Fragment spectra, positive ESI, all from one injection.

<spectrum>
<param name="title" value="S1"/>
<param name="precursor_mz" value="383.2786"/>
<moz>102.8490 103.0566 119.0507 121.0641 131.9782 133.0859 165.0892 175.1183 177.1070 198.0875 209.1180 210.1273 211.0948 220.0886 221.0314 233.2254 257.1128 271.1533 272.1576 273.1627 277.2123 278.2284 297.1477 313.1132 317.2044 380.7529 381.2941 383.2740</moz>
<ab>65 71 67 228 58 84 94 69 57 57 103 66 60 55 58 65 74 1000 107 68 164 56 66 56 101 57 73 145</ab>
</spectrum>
Tentative composition C22H39O5+. Another ion of the same compound would help confirm this. Elutes at 330 s.

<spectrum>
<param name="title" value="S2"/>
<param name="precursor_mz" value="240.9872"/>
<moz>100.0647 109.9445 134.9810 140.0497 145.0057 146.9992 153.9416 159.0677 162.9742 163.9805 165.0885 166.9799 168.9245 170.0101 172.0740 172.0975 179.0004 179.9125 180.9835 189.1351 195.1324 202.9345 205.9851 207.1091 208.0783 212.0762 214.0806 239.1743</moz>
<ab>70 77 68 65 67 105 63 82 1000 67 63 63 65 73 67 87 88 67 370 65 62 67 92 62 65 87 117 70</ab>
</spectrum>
Reads as inorganic or metal-containing ion. A better scan would help confirm this. Elutes at 148 s.

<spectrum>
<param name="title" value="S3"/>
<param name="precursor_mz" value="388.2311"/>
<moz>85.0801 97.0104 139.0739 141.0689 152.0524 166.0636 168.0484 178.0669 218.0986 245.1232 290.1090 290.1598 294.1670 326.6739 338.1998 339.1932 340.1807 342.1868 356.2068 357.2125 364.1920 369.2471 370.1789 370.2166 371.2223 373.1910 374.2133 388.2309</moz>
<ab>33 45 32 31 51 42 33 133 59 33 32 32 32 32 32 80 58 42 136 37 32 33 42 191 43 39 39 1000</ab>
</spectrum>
Tentative composition C23H34NO2S+. Another ion of the same compound would help confirm this. Elutes at 236 s.

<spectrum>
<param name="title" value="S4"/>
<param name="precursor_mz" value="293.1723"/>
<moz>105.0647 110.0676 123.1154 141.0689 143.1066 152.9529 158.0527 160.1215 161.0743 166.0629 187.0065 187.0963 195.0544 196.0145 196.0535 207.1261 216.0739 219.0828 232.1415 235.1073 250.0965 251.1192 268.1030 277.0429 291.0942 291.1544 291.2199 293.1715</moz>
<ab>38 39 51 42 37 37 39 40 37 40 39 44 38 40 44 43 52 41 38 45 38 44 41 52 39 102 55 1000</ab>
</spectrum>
Tentative composition C17H25O4+. A better scan would help confirm this. Elutes at 189 s.

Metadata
Sample origin: Cyanobacteria
Mass spectrometer: maXis
Preparation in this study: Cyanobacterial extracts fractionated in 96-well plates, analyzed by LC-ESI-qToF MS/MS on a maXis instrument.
This injection: method: LC-ESI-qToF MS/MS, maXis
Title: Cyanobacteria
